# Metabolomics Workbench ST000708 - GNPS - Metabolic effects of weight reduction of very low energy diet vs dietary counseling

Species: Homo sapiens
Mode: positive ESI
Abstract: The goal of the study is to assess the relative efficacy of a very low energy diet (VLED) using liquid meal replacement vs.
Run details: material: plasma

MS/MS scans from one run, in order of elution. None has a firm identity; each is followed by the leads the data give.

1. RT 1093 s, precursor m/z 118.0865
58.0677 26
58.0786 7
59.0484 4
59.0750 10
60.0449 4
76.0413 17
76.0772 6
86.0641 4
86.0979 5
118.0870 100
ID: The ion is C5H12NO2+.

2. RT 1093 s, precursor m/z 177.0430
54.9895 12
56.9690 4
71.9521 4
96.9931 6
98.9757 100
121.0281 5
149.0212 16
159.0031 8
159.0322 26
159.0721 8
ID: Likely metal adduct ion.

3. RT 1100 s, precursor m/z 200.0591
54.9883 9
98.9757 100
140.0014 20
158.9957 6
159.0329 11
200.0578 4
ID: Reads as calcium adduct ion (CaC7H14NO3+).

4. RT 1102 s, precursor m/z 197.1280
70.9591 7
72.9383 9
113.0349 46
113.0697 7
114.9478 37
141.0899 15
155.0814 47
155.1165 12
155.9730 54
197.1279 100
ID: Ion formula probably C10H17N2O2+. This scan alone may not settle the call.

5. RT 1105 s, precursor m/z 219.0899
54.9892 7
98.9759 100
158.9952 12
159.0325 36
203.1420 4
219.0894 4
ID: Likely metal adduct ion.

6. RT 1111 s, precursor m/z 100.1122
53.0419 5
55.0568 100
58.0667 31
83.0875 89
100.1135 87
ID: The ion is C6H14N+.

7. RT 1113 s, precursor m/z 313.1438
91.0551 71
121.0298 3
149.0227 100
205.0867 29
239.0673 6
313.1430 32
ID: Likely Benzyl butyl phthalate, CCCCOC(=O)c1ccccc1C(=O)OCc1ccccc1 or a close isomer (C19H20O4, [M+H]+).
Chance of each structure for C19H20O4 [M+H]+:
  Benzyl butyl phthalate, CCCCOC(=O)c1ccccc1C(=O)OCc1ccccc1: 0.45
  something else: 0.55
Peak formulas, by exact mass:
  m/z 313.1430 C19H21O4+ (precursor)
  m/z 205.0867 C12H13O3+
  m/z 149.0227 C8H5O3+
  m/z 91.0551 C7H7+

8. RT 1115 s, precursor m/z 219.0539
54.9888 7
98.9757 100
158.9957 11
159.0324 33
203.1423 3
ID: Likely metal adduct ion.
